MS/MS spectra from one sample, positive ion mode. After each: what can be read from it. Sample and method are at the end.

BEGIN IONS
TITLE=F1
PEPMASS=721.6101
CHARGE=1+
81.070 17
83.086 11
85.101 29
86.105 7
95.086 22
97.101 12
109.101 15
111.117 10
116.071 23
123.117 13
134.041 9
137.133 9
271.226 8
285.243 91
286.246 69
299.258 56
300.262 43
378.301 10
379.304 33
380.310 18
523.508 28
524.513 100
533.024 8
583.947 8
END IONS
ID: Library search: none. Formula: undetermined. Fragments with one fitting formula: 137.133 C10H17+, 123.117 C9H15+, 116.071 C5H10NO2+, 111.117 C8H15+, 109.101 C8H13+, 97.101 C7H13+, 95.086 C7H11+, 85.101 C6H13+, 83.086 C6H11+, 81.070 C6H9+. RT 11.9 min.

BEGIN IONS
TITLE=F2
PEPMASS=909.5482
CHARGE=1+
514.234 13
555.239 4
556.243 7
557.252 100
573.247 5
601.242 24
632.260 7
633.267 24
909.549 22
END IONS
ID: Best ion formula, uncertain: C55H74N4NaO6+. A better scan would help confirm this. RT 12.7 min.

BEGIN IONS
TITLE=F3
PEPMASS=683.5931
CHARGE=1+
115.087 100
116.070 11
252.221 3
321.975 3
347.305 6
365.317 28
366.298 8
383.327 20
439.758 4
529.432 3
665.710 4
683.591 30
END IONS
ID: C40H79N2O6+; most likely C40H78N2O6 as [M+H]+. No structure assigned. A better scan would help confirm this. RT 13.7 min.
Peak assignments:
- m/z 683.591 C40H79N2O6+ precursor
- m/z 383.327 C22H43N2O3+
- m/z 366.298 C22H40NO3+
- m/z 365.317 C22H41N2O2+
- m/z 347.305 C22H39N2O+
- m/z 116.070 C5H10NO2+
- m/z 115.087 C5H11N2O+

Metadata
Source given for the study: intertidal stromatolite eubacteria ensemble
MS platform: Q Exactive
Study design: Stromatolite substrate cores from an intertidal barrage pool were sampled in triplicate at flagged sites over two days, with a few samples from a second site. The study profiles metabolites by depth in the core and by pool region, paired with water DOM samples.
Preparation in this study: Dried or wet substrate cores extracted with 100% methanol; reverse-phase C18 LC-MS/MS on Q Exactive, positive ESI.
This injection: time: day 1; core depth: top; method: C18 reverse phase, positive ESI, Q Exactive; extract: methanol (100%); setting: Middle of pool; material: stromatolite substrate core
Dataset: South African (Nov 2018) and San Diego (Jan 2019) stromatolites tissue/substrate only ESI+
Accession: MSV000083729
